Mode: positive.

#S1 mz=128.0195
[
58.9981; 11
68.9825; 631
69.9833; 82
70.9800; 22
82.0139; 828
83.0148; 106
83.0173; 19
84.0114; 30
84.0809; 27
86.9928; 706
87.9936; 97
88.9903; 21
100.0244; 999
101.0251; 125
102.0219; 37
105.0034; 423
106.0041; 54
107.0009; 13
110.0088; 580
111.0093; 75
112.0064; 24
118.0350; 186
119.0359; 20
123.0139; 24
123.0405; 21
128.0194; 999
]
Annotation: Likely magnesium adduct ion: MgC3H6NO3+. Elutes at 0.2 min.

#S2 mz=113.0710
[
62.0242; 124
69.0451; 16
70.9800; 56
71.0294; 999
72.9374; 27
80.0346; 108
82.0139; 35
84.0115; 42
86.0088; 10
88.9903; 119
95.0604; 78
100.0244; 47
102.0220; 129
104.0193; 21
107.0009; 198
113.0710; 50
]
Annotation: Ion formula C5H9N2O+; adduct and structure open. Possibly formed in the source. Much of the strong signal is not assigned to this ion. Elutes at 0.2 min.

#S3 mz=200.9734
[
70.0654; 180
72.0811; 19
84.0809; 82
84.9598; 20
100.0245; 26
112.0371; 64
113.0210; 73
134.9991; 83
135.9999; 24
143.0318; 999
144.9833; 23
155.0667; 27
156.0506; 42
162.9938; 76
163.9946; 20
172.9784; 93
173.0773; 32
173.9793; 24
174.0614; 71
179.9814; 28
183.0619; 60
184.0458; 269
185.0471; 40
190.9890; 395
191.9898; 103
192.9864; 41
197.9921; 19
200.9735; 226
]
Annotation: No confident match or formula. Elutes at 0.2 min.

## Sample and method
Source: Homo sapiens
MS platform: Q Exactive
Study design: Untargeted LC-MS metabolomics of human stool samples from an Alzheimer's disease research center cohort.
Sample metadata: material: stool
Study: U19 Stanford ADRC Samples
MassIVE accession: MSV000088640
